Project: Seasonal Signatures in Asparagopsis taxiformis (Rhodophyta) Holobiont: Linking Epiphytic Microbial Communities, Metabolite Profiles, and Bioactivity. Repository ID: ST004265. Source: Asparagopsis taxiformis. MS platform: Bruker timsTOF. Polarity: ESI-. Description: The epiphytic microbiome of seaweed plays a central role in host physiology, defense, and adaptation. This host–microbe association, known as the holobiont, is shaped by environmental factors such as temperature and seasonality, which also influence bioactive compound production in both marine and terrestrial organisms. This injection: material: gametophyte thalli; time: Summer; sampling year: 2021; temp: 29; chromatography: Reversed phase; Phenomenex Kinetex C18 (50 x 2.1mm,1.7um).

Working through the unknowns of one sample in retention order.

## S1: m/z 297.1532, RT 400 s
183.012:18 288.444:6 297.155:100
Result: Ion C16H25O3S-, likely [M-H]- of C16H26O3S; structure open. Likely class: Benzene and substituted derivatives. This scan alone may not settle the call.
Chance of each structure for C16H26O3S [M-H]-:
- 0.17 4-decan-3-ylbenzenesulfonic acid, CCCCCCCC(CC)c1ccc(S(=O)(=O)O)cc1
- 0.06 4-decan-2-ylbenzenesulfonic acid, CCCCCCCCC(C)c1ccc(S(=O)(=O)O)cc1
- 0.04 4-decylbenzenesulfonic acid, CCCCCCCCCCc1ccc(S(=O)(=O)O)cc1
- 0.04 4-decan-5-ylbenzenesulfonic acid, CCCCCC(CCCC)c1ccc(S(=O)(=O)O)cc1
- 0.03 C10-LAS, CCCCCCC(CCC)c1ccc(S(=O)(=O)O)cc1
- 0.66 not listed
Annotated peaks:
- 183.012 C8H7O3S-
- 297.155 C16H25O3S- precursor

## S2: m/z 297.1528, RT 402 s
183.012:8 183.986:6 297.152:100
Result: Ion C16H25O3S-, likely [M-H]- of C16H26O3S; structure open. Likely class: Benzene and substituted derivatives. This scan alone may not settle the call.
Chance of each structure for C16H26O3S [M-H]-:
- 0.17 4-decan-3-ylbenzenesulfonic acid, CCCCCCCC(CC)c1ccc(S(=O)(=O)O)cc1
- 0.06 4-decan-2-ylbenzenesulfonic acid, CCCCCCCCC(C)c1ccc(S(=O)(=O)O)cc1
- 0.04 4-decylbenzenesulfonic acid, CCCCCCCCCCc1ccc(S(=O)(=O)O)cc1
- 0.04 4-decan-5-ylbenzenesulfonic acid, CCCCCC(CCCC)c1ccc(S(=O)(=O)O)cc1
- 0.03 C10-LAS, CCCCCCC(CCC)c1ccc(S(=O)(=O)O)cc1
- 0.66 not listed
Annotated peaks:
- 183.012 C8H7O3S-
- 297.152 C16H25O3S- precursor

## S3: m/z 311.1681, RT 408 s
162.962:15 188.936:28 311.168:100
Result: Composition C17H27O3S-; not identified further. This scan alone may not settle the call.

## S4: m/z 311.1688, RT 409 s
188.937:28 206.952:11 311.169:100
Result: Composition C17H27O3S-; not identified further. This scan alone may not settle the call.

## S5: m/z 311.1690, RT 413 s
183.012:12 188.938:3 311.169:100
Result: Ion C17H27O3S-, likely [M-H]- of C17H28O3S; structure open. Likely class: Benzene and substituted derivatives.
Chance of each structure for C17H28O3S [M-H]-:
- 0.14 4-undecan-3-ylbenzenesulfonic acid, CCCCCCCCC(CC)c1ccc(S(=O)(=O)O)cc1
- 0.11 4-undecylbenzenesulfonic acid, CCCCCCCCCCCc1ccc(S(=O)(=O)O)cc1
- 0.06 C11-LAS, CCCCCCC(CCCC)c1ccc(S(=O)(=O)O)cc1
- 0.04 4-undecan-6-ylbenzenesulfonic acid, CCCCCC(CCCCC)c1ccc(S(=O)(=O)O)cc1
- 0.03 4-undecan-4-ylbenzenesulfonic acid, CCCCCCCC(CCC)c1ccc(S(=O)(=O)O)cc1 (in silico)
- 0.62 not listed
Annotated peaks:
- 183.012 C8H7O3S-
- 311.169 C17H27O3S- precursor

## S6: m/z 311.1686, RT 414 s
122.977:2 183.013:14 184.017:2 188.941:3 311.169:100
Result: Ion C17H27O3S-, likely [M-H]- of C17H28O3S; structure open.
Chance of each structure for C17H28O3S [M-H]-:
- 0.37 4-undecan-3-ylbenzenesulfonic acid, CCCCCCCCC(CC)c1ccc(S(=O)(=O)O)cc1
- 0.13 C11-LAS, CCCCCCC(CCCC)c1ccc(S(=O)(=O)O)cc1
- 0.08 4-undecylbenzenesulfonic acid, CCCCCCCCCCCc1ccc(S(=O)(=O)O)cc1
- 0.03 4-undecan-2-ylbenzenesulfonic acid, CCCCCCCCCC(C)c1ccc(S(=O)(=O)O)cc1
- 0.39 not listed
Annotated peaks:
- 183.013 C8H7O3S-
- 311.169 C17H27O3S- precursor

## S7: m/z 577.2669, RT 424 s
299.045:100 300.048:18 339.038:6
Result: Tentatively the lipid SQMG 16:0 (C25H48O11S, [M+Na-2H]-). This ion alone may not settle the call.
Annotated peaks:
- 299.045 C9H15O9S-
- 339.038 C11H15O10S-

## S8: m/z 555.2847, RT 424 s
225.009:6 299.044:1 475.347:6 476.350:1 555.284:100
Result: Best ion formula, uncertain: C25H47O11S-. This scan alone may not settle the call.

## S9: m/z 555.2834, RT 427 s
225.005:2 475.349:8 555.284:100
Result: Composition C25H47O11S-; not identified further. This scan alone may not settle the call.

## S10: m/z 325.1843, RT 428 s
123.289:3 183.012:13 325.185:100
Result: Ion C18H29O3S-, likely [M-H]- of C18H30O3S; structure open. Likely class: Benzene and substituted derivatives. This scan alone may not settle the call.
Chance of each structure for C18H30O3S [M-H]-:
- 0.17 4-dodecan-3-ylbenzenesulfonic acid, CCCCCCCCCC(CC)c1ccc(S(=O)(=O)O)cc1
- 0.07 4-dodecan-2-ylbenzenesulfonic acid, CCCCCCCCCCC(C)c1ccc(S(=O)(=O)O)cc1
- 0.05 Dodecylbenzenesulfonic acid, CCCCCCCCCCCCc1ccc(S(=O)(=O)O)cc1
- 0.71 not listed
Annotated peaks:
- 183.012 C8H7O3S-
- 325.185 C18H29O3S- precursor

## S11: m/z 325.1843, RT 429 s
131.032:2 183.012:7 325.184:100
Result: Ion C18H29O3S-, likely [M-H]- of C18H30O3S; structure open. Likely class: Benzene and substituted derivatives. This scan alone may not settle the call.
Chance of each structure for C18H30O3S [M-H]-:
- 0.17 4-dodecan-3-ylbenzenesulfonic acid, CCCCCCCCCC(CC)c1ccc(S(=O)(=O)O)cc1
- 0.07 4-dodecan-2-ylbenzenesulfonic acid, CCCCCCCCCCC(C)c1ccc(S(=O)(=O)O)cc1
- 0.05 Dodecylbenzenesulfonic acid, CCCCCCCCCCCCc1ccc(S(=O)(=O)O)cc1
- 0.71 not listed
Annotated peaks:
- 183.012 C8H7O3S-
- 325.184 C18H29O3S- precursor

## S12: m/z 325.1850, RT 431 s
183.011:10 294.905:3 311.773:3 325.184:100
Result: Composition C18H29O3S-; not identified further. This scan alone may not settle the call.

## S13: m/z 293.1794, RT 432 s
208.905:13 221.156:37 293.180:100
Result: Composition C14H29O4S-; not identified further. This scan alone may not settle the call.

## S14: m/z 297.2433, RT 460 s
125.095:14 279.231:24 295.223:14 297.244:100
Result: Composition C18H33O3-; not identified further. This scan alone may not settle the call.

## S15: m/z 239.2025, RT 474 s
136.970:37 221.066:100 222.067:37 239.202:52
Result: Best ion formula, uncertain: C15H27O2-. Much of the strong signal is not assigned to this ion.

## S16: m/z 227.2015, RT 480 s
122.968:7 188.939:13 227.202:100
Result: Best ion formula, uncertain: C14H27O2-.

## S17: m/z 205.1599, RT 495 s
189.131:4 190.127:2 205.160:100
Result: Composition C14H21O-; not identified further. This scan alone may not settle the call.

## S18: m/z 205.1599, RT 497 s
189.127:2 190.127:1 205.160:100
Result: Composition C14H21O-; not identified further. This scan alone may not settle the call.

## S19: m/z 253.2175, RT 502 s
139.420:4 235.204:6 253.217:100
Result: Composition C16H29O2-; not identified further. This scan alone may not settle the call.

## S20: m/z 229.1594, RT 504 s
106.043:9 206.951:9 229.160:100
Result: Ion C16H21O-, likely [M-H]- of C16H22O; structure open. This scan alone may not settle the call.
Chance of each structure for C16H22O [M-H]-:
- 0.22 Phenol, 2-(3,7-dimethylocta-2,6-dienyl)-, CC(C)=CCCC(C)=CCc1ccccc1O
- 0.78 not listed
Annotated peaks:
- 106.043 C7H6O-•
- 229.160 C16H21O- precursor

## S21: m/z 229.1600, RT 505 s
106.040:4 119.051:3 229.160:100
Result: Composition C16H21O-; not identified further. This scan alone may not settle the call.

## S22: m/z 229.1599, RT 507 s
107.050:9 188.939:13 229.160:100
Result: Best ion formula, uncertain: C16H21O-.
